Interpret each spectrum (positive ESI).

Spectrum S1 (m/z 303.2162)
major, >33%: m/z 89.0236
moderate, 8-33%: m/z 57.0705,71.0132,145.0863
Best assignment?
[M+H]+ of C16H30O5; best candidate, uncertain: dibutyl 2-butoxybutanedioate, CCCCOC(=O)CC(OCCCC)C(=O)OCCCC. Confidence 0.60. It comes off at 7.2 min.
Possible structures for C16H30O5 [M+H]+ (probability): dibutyl 2-butoxybutanedioate, CCCCOC(=O)CC(OCCCC)C(=O)OCCCC, p=0.60; bis(2-methylpropyl) 2-(2-methylpropoxy)butanedioate, CC(C)COC(=O)CC(OCC(C)C)C(=O)OCC(C)C, p=0.09; none of these, p=0.31
Peak formulas, by exact mass: m/z 145.0863 C7H13O3+; m/z 89.0236 C3H5O3+; m/z 71.0132 C3H3O2+; m/z 57.0705 C4H9+

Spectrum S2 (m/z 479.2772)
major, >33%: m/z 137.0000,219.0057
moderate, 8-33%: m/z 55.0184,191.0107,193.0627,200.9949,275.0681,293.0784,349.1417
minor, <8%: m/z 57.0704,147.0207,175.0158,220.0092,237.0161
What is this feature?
Candidate ion formulas, none certain: C23H44O8P+ (score 0.73, explains 91%); C28H40NaO5+ (score 0.11, explains 91%). The first would be C23H43O8P as [M+H]+. Assuming C23H44O8P+: assigned ions: 349.1417 C15H26O7P+, 293.0784 C11H18O7P+, 237.0161 C7H10O7P+, 219.0057 C7H8O6P+, 200.9949 C7H6O5P+, 193.0627 C7H14O4P+, 191.0107 C6H8O5P+, 147.0207 C5H8O3P+, 137.0000 C3H6O4P+, 55.0184 C3H3O+. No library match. It comes off at 7.2 min.

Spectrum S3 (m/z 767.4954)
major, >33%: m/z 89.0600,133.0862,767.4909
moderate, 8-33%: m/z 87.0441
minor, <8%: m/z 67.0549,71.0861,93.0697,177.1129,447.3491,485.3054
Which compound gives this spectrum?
By mass alone: 133.0862 C6H13O3+, 93.0697 C7H9+, 89.0600 C4H9O2+, 87.0441 C4H7O2+. No confident formula. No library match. It comes off at 7.1 min.

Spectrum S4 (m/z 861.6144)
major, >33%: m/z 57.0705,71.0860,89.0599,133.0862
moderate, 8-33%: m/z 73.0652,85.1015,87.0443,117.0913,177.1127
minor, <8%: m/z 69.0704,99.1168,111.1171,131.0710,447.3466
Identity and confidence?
[M+H]+ of C43H88O16; a weak lead is CCCCCCCCCCCCCOCCOCCOCCOCCOCCOCCOCCOCCOCCOCCOCCOCCOCCOCCOCCO or something close to it. Confidence 0.58. It comes off at 7.0 min.
Possible structures for C43H88O16 [M+H]+ (probability): CCCCCCCCCCCCCOCCOCCOCCOCCOCCOCCOCCOCCOCCOCCOCCOCCOCCOCCOCCO, p=0.58; CC(C)CCCCCCCCCCOCCOCCOCCOCCOCCOCCOCCOCCOCCOCCOCCOCCOCCOCCOCCO, p=0.12; none of these, p=0.30
Peak formulas, by exact mass: m/z 447.3466 C28H47O4+; m/z 177.1127 C8H17O4+; m/z 133.0862 C6H13O3+; m/z 117.0913 C6H13O2+; m/z 89.0599 C4H9O2+; m/z 87.0443 C4H7O2+; m/z 85.1015 C6H13+; m/z 73.0652 C4H9O+; m/z 71.0860 C5H11+; m/z 69.0704 C5H9+; m/z 57.0705 C4H9+

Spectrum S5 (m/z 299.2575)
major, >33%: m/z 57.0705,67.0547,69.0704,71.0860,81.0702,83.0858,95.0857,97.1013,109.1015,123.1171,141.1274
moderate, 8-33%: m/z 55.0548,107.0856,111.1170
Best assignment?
Ion C18H35O3+, likely [M+H]+ of C18H34O3; structure open. Confidence 0.83. It comes off at 7.2 min.
Possible structures for C18H34O3 [M+H]+ (probability): 9-Oxooctadecanoic acid, CCCCCCCCCC(=O)CCCCCCCC(=O)O, p=0.30; 10-Oxooctadecanoic acid, CCCCCCCCC(=O)CCCCCCCCC(=O)O, p=0.05; FA 18:1+1O, CCCCCCCCC1OC1CCCCCCCC(=O)O, p=0.04; none of these, p=0.61
Peak formulas, by exact mass: m/z 141.1274 C9H17O+; m/z 123.1171 C9H15+; m/z 111.1170 C8H15+; m/z 109.1015 C8H13+; m/z 107.0856 C8H11+; m/z 97.1013 C7H13+; m/z 95.0857 C7H11+; m/z 83.0858 C6H11+; m/z 81.0702 C6H9+; m/z 71.0860 C5H11+; m/z 69.0704 C5H9+; m/z 67.0547 C5H7+; m/z 57.0705 C4H9+; m/z 55.0548 C4H7+

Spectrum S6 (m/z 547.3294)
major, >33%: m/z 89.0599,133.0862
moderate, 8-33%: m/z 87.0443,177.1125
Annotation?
Likely dodecaethylene glycol, OCCOCCOCCOCCOCCOCCOCCOCCOCCOCCOCCOCCO or a close isomer (C24H50O13, [M+H]+). Confidence 0.82. It comes off at 7.0 min.
Possible structures for C24H50O13 [M+H]+ (probability): dodecaethylene glycol, OCCOCCOCCOCCOCCOCCOCCOCCOCCOCCOCCOCCO, p=0.42; none of these, p=0.58
Peak formulas, by exact mass: m/z 177.1125 C8H17O4+; m/z 133.0862 C6H13O3+; m/z 89.0599 C4H9O2+; m/z 87.0443 C4H7O2+

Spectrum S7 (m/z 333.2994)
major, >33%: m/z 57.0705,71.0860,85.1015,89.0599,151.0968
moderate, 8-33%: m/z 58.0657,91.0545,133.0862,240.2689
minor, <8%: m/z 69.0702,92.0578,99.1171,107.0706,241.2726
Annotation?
[M+H]+ of C19H40O4; a weak lead is 2-[2-(2-tridecoxyethoxy)ethoxy]ethanol, CCCCCCCCCCCCCOCCOCCOCCO or something close to it. Likely class: Organooxygen compounds. Confidence 0.57. It comes off at 7.1 min.
Possible structures for C19H40O4 [M+H]+ (probability): 2-[2-(2-tridecoxyethoxy)ethoxy]ethanol, CCCCCCCCCCCCCOCCOCCOCCO, p=0.57; 2-[2-[2-(11-methyldodecoxy)ethoxy]ethoxy]ethanol, CC(C)CCCCCCCCCCOCCOCCOCCO, p=0.06; none of these, p=0.37
Peak formulas, by exact mass: m/z 151.0968 C6H15O4+; m/z 107.0706 C4H11O3+; m/z 91.0545 C7H7+; m/z 85.1015 C6H13+; m/z 71.0860 C5H11+; m/z 69.0702 C5H9+; m/z 57.0705 C4H9+

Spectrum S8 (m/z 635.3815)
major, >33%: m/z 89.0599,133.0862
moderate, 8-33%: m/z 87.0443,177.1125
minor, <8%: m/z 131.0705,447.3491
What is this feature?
Likely HO-PEG14-OH, OCCOCCOCCOCCOCCOCCOCCOCCOCCOCCOCCOCCOCCOCCO or a close isomer (C28H58O15, [M+H]+). Confidence 0.81. It comes off at 7.0 min.
Possible structures for C28H58O15 [M+H]+ (probability): HO-PEG14-OH, OCCOCCOCCOCCOCCOCCOCCOCCOCCOCCOCCOCCOCCOCCO, p=0.42; none of these, p=0.58
Peak formulas, by exact mass: m/z 177.1125 C8H17O4+; m/z 133.0862 C6H13O3+; m/z 131.0705 C6H11O3+; m/z 89.0599 C4H9O2+; m/z 87.0443 C4H7O2+

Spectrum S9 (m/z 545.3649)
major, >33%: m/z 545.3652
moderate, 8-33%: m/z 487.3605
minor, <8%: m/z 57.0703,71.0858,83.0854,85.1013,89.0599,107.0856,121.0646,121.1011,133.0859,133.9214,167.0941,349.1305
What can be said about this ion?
[M+Na]+ of C27H54O9; a weak lead is CCCCCCCCCCCCCOCCOCCOCCOCCOCCOCCOCC(=O)O or something close to it. Confidence 0.69. It comes off at 7.2 min.
Possible structures for C27H54O9 [M+Na]+ (probability): CCCCCCCCCCCCCOCCOCCOCCOCCOCCOCCOCC(=O)O, p=0.69; none of these, p=0.31
Peak formulas, by exact mass: m/z 545.3652 C27H54NaO9+ (precursor); m/z 487.3605 C25H52NaO7+ (C2H2O2 lost); m/z 133.0859 C6H13O3+; m/z 121.1011 C9H13+; m/z 121.0646 C8H9O+; m/z 107.0856 C8H11+; m/z 89.0599 C4H9O2+; m/z 85.1013 C6H13+; m/z 83.0854 C6H11+; m/z 71.0858 C5H11+; m/z 57.0703 C4H9+

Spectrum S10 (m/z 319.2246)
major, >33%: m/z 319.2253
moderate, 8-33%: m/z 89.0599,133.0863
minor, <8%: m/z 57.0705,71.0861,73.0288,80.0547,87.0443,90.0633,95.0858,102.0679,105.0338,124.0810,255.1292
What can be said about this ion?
Ion formula probably C18H32NaO3+. A better scan would help confirm this. Confidence 0.69. It comes off at 7.0 min.
Peak formulas, by exact mass: m/z 319.2253 C18H32NaO3+ (precursor); m/z 105.0338 C7H5O+; m/z 95.0858 C7H11+; m/z 87.0443 C4H7O2+; m/z 73.0288 C3H5O2+; m/z 71.0861 C5H11+; m/z 57.0705 C4H9+

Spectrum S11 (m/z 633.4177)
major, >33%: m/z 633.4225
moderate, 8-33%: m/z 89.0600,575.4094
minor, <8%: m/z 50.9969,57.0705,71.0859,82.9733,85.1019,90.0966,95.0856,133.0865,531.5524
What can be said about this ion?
The ion is C31H62NaO11+. Another ion of the same compound would help confirm this. Confidence 0.97. It comes off at 7.2 min.
Peak formulas, by exact mass: m/z 633.4225 C31H62NaO11+ (precursor); m/z 133.0865 C6H13O3+; m/z 95.0856 C7H11+; m/z 89.0600 C4H9O2+; m/z 85.1019 C6H13+; m/z 82.9733 CNaO3+; m/z 71.0859 C5H11+; m/z 57.0705 C4H9+

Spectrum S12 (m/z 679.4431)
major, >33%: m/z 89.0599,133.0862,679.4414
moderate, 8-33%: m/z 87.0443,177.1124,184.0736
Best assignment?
By mass alone: 133.0862 C6H13O3+, 89.0599 C4H9O2+, 87.0443 C4H7O2+. Candidate ion formulas, none certain: C38H63O10+ (score 0.41, explains 93%). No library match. It comes off at 7.2 min.

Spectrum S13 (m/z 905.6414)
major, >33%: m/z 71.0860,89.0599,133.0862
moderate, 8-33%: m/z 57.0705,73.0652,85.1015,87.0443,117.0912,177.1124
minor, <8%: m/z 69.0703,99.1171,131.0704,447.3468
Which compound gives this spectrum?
Ion formula probably C45H93O17+. Confidence 0.58. It comes off at 7.0 min.
Possible structures for C45H92O17 [M+H]+ (probability): CCCCCCCCCCCCCOCCOCCOCCOCCOCCOCCOCCOCCOCCOCCOCCOCCOCCOCCOCCOCCO, p=0.30; none of these, p=0.70
Peak formulas, by exact mass: m/z 447.3468 C28H47O4+; m/z 177.1124 C8H17O4+; m/z 133.0862 C6H13O3+; m/z 131.0704 C6H11O3+; m/z 117.0912 C6H13O2+; m/z 89.0599 C4H9O2+; m/z 87.0443 C4H7O2+; m/z 85.1015 C6H13+; m/z 73.0652 C4H9O+; m/z 71.0860 C5H11+; m/z 57.0705 C4H9+

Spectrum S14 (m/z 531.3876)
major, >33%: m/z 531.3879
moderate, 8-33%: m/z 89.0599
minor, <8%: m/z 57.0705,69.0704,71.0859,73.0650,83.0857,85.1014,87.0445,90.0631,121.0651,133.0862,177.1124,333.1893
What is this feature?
[M+Na]+ of C27H56O8; a weak lead is CCCCCCCCCCCCCOCCOCCOCCOCCOCCOCCOCCO or something close to it. Another ion of the same compound would help confirm this. Confidence 0.64. It comes off at 7.0 min.
Peak formulas, by exact mass: m/z 531.3879 C27H56NaO8+ (precursor); m/z 333.1893 C14H30NaO7+; m/z 121.0651 C8H9O+; m/z 87.0445 C4H7O2+; m/z 85.1014 C6H13+; m/z 83.0857 C6H11+; m/z 73.0650 C4H9O+; m/z 71.0859 C5H11+; m/z 69.0704 C5H9+; m/z 57.0705 C4H9+

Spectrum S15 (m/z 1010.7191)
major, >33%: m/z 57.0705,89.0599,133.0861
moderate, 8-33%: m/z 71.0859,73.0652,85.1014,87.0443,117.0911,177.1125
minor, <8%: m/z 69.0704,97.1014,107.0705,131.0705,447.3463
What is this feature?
Ion C49H104NO19+, likely [M+NH4]+ of C49H100O19; structure open. Confidence 0.84. It comes off at 7.0 min.
Possible structures for C49H100O19 [M+NH4]+ (probability): CCCCCCCCCCCCCOCCOCCOCCOCCOCCOCCOCCOCCOCCOCCOCCOCCOCCOCCOCCOCCOCCOCCO, p=0.18; CC(C)CCCCCCCCCCOCCOCCOCCOCCOCCOCCOCCOCCOCCOCCOCCOCCOCCOCCOCCOCCOCCOCCO, p=0.05; none of these, p=0.77
Peak formulas, by exact mass: m/z 447.3463 C28H47O4+; m/z 177.1125 C8H17O4+; m/z 133.0861 C6H13O3+; m/z 131.0705 C6H11O3+; m/z 117.0911 C6H13O2+; m/z 89.0599 C4H9O2+; m/z 87.0443 C4H7O2+; m/z 85.1014 C6H13+; m/z 73.0652 C4H9O+; m/z 71.0859 C5H11+; m/z 69.0704 C5H9+; m/z 57.0705 C4H9+

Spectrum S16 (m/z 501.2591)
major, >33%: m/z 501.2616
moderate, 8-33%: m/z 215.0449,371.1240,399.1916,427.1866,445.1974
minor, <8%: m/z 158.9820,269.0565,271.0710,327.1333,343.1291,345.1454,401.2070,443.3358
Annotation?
Precursor loses C4H8 to 445.1974. Candidate ion formulas, none certain: C27H37N2O7+ (score 0.42, explains 84%). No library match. It comes off at 7.2 min.

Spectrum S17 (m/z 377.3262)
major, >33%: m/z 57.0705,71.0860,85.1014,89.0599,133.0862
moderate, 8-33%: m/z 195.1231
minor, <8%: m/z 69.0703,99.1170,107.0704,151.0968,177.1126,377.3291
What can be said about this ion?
[M+H]+ of C21H44O5; a weak lead is 2-[2-[2-(2-tridecoxyethoxy)ethoxy]ethoxy]ethanol, CCCCCCCCCCCCCOCCOCCOCCOCCO or something close to it. Likely class: Organooxygen compounds. Confidence 0.58. It comes off at 7.0 min.
Possible structures for C21H44O5 [M+H]+ (probability): 2-[2-[2-(2-tridecoxyethoxy)ethoxy]ethoxy]ethanol, CCCCCCCCCCCCCOCCOCCOCCOCCO, p=0.58; none of these, p=0.42
Peak formulas, by exact mass: m/z 377.3291 C21H45O5+ (precursor); m/z 195.1231 C8H19O5+; m/z 151.0968 C6H15O4+; m/z 107.0704 C4H11O3+; m/z 99.1170 C7H15+; m/z 85.1014 C6H13+; m/z 71.0860 C5H11+; m/z 69.0703 C5H9+; m/z 57.0705 C4H9+

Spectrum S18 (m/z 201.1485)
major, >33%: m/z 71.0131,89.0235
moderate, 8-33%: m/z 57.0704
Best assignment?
Ion C11H21O3+, likely [M+H]+ of C11H20O3; structure open. Confidence 0.88. It comes off at 7.3 min.
Possible structures for C11H20O3 [M+H]+ (probability): octyl 3-oxopropanoate, CCCCCCCCOC(=O)CC=O, p=0.11; butyl 3-butoxyprop-2-enoate, CCCCOC=CC(=O)OCCCC, p=0.09; none of these, p=0.80
Peak formulas, by exact mass: m/z 89.0235 C3H5O3+; m/z 71.0131 C3H3O2+; m/z 57.0704 C4H9+

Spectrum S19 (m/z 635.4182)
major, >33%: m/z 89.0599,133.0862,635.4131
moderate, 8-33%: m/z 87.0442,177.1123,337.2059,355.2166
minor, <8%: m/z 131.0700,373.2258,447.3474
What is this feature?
By mass alone: 133.0862 C6H13O3+, 89.0599 C4H9O2+, 87.0442 C4H7O2+. Candidate ion formulas, none certain: C33H65O7P2+ (score 0.11, explains 100%). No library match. It comes off at 7.2 min.

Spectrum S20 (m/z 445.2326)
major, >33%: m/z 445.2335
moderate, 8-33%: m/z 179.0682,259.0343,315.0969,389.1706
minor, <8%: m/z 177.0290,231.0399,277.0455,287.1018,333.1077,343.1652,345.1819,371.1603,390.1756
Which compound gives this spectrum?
[M+Na]+ of C20H39O7P; best candidate, uncertain: dibutyl 2-dibutoxyphosphorylbutanedioate, CCCCOC(=O)CC(C(=O)OCCCC)P(=O)(OCCCC)OCCCC. Likely class: Organic phosphonic acids and derivatives. Confidence 0.54. It comes off at 7.3 min.
Possible structures for C20H39O7P [M+Na]+ (probability): dibutyl 2-dibutoxyphosphorylbutanedioate, CCCCOC(=O)CC(C(=O)OCCCC)P(=O)(OCCCC)OCCCC, p=0.54; CC(C)COC(=O)CC(C(=O)OCC(C)C)P(=O)(OCC(C)C)OCC(C)C (in silico), p=0.06; none of these, p=0.40
Peak formulas, by exact mass: m/z 445.2335 C20H39NaO7P+ (precursor); m/z 389.1706 C16H31NaO7P+ (C4H8 lost); m/z 371.1603 C16H29NaO6P+ (C4H10O lost); m/z 343.1652 C15H29NaO5P+; m/z 333.1077 C12H23NaO7P+; m/z 315.0969 C12H21NaO6P+; m/z 287.1018 C11H21NaO5P+; m/z 277.0455 C8H15NaO7P+; m/z 259.0343 C8H13NaO6P+; m/z 231.0399 C7H13NaO5P+; m/z 179.0682 C8H12NaO3+; m/z 177.0290 C4H11NaO4P+

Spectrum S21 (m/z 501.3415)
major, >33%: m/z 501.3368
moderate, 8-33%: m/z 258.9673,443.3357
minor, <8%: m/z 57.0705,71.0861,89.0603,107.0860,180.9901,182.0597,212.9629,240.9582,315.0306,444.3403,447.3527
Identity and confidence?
By mass alone: 107.0860 C8H11+, 89.0603 C4H9O2+, 71.0861 C5H11+, 57.0705 C4H9+. No confident formula. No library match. It comes off at 7.3 min.

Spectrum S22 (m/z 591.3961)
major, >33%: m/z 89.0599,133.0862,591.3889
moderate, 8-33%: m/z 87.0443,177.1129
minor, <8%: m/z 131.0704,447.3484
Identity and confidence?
Ion formula probably C29H58NaO10+. What was isolated is the M+2 isotope of that ion. Confidence 0.52. It comes off at 7.2 min.

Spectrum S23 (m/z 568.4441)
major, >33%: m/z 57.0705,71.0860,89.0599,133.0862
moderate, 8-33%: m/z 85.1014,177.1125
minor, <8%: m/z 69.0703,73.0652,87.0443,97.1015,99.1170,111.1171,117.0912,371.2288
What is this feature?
Ion formula probably C29H62NO9+. Confidence 0.68. It comes off at 7.0 min.
Peak formulas, by exact mass: m/z 371.2288 C16H35O9+; m/z 177.1125 C8H17O4+; m/z 133.0862 C6H13O3+; m/z 117.0912 C6H13O2+; m/z 111.1171 C8H15+; m/z 99.1170 C7H15+; m/z 89.0599 C4H9O2+; m/z 87.0443 C4H7O2+; m/z 85.1014 C6H13+; m/z 73.0652 C4H9O+; m/z 71.0860 C5H11+; m/z 69.0703 C5H9+; m/z 57.0705 C4H9+

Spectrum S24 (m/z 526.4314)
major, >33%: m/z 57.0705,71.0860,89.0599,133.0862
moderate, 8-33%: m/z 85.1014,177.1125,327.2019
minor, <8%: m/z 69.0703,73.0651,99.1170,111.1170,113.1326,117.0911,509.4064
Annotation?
[M+NH4]+ of C27H56O8; a weak lead is CCCCCCCCCCCCCOCCOCCOCCOCCOCCOCCOCCO or something close to it. Confidence 0.69. It comes off at 7.0 min.
Possible structures for C27H56O8 [M+NH4]+ (probability): CCCCCCCCCCCCCOCCOCCOCCOCCOCCOCCOCCO, p=0.69; CC(C)CCCCCCCCCCOCCOCCOCCOCCOCCOCCOCCO, p=0.04; none of these, p=0.27
Peak formulas, by exact mass: m/z 509.4064 C27H57O8+ (NH3 lost); m/z 327.2019 C14H31O8+; m/z 117.0911 C6H13O2+; m/z 111.1170 C8H15+; m/z 99.1170 C7H15+; m/z 85.1014 C6H13+; m/z 71.0860 C5H11+; m/z 69.0703 C5H9+; m/z 57.0705 C4H9+

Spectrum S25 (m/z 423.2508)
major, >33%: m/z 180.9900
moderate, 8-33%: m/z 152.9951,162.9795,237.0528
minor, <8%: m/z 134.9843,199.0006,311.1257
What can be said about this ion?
[M+H]+ of C20H39O7P; best candidate, uncertain: dibutyl 2-dibutoxyphosphorylbutanedioate, CCCCOC(=O)CC(C(=O)OCCCC)P(=O)(OCCCC)OCCCC. Confidence 0.64. It comes off at 7.3 min.
Possible structures for C20H39O7P [M+H]+ (probability): dibutyl 2-dibutoxyphosphorylbutanedioate, CCCCOC(=O)CC(C(=O)OCCCC)P(=O)(OCCCC)OCCCC, p=0.64; none of these, p=0.36
Peak formulas, by exact mass: m/z 237.0528 C8H14O6P+; m/z 180.9900 C4H6O6P+; m/z 162.9795 C4H4O5P+; m/z 152.9951 C3H6O5P+

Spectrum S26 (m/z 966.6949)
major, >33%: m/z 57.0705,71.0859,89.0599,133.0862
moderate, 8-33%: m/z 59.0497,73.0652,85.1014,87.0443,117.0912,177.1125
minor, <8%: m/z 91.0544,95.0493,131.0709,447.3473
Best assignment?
[M+NH4]+ of C47H96O18; a weak lead is CCCCCCCCCCCCCOCCOCCOCCOCCOCCOCCOCCOCCOCCOCCOCCOCCOCCOCCOCCOCCOCCO or something close to it. Confidence 0.51. It comes off at 7.0 min.
Possible structures for C47H96O18 [M+NH4]+ (probability): CCCCCCCCCCCCCOCCOCCOCCOCCOCCOCCOCCOCCOCCOCCOCCOCCOCCOCCOCCOCCOCCO, p=0.28; CC(C)CCCCCCCCCCOCCOCCOCCOCCOCCOCCOCCOCCOCCOCCOCCOCCOCCOCCOCCOCCOCCO, p=0.15; none of these, p=0.57
Peak formulas, by exact mass: m/z 447.3473 C28H47O4+; m/z 177.1125 C8H17O4+; m/z 133.0862 C6H13O3+; m/z 131.0709 C6H11O3+; m/z 117.0912 C6H13O2+; m/z 95.0493 C6H7O+; m/z 91.0544 C7H7+; m/z 89.0599 C4H9O2+; m/z 87.0443 C4H7O2+; m/z 85.1014 C6H13+; m/z 73.0652 C4H9O+; m/z 71.0859 C5H11+; m/z 59.0497 C3H7O+; m/z 57.0705 C4H9+

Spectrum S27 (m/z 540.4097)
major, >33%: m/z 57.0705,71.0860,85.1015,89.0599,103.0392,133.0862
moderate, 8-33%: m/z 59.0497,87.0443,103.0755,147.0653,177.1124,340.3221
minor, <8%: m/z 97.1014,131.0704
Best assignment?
[M+NH4]+ of C27H54O9; a weak lead is CCCCCCCCCCCCCOCCOCCOCCOCCOCCOCCOCC(=O)O or something close to it. Confidence 0.68. It comes off at 7.2 min.
Possible structures for C27H54O9 [M+NH4]+ (probability): CCCCCCCCCCCCCOCCOCCOCCOCCOCCOCCOCC(=O)O, p=0.68; none of these, p=0.32
Peak formulas, by exact mass: m/z 177.1124 C8H17O4+; m/z 147.0653 C6H11O4+; m/z 133.0862 C6H13O3+; m/z 131.0704 C6H11O3+; m/z 103.0755 C5H11O2+; m/z 103.0392 C4H7O3+; m/z 97.1014 C7H13+; m/z 89.0599 C4H9O2+; m/z 87.0443 C4H7O2+; m/z 85.1015 C6H13+; m/z 71.0860 C5H11+; m/z 59.0497 C3H7O+; m/z 57.0705 C4H9+

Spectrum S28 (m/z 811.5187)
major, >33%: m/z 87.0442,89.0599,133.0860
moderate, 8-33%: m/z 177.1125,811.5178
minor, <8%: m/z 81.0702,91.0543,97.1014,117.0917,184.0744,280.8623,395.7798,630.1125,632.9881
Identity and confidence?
Ion formula probably C39H80KO14+. Another ion of the same compound would help confirm this. Confidence 0.74. It comes off at 7.1 min.
Peak formulas, by exact mass: m/z 811.5178 C39H80KO14+ (precursor); m/z 177.1125 C8H17O4+; m/z 133.0860 C6H13O3+; m/z 117.0917 C6H13O2+; m/z 97.1014 C7H13+; m/z 91.0543 C7H7+; m/z 89.0599 C4H9O2+; m/z 87.0442 C4H7O2+; m/z 81.0702 C6H9+

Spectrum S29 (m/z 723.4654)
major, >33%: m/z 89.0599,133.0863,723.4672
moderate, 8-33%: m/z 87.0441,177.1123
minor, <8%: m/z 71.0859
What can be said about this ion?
By mass alone: 133.0863 C6H13O3+, 89.0599 C4H9O2+, 87.0441 C4H7O2+. No confident formula. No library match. It comes off at 7.1 min.

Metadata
Sample origin: Homo sapiens
Mass spectrometer: Q Exactive
Study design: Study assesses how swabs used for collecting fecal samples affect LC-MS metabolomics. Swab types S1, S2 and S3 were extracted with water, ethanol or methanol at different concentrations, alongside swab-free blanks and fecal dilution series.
This injection: material: feces; extract: 90% methanol; swab type: S2; method: C18 RP-UHPLC Q Exactive positive
Dataset: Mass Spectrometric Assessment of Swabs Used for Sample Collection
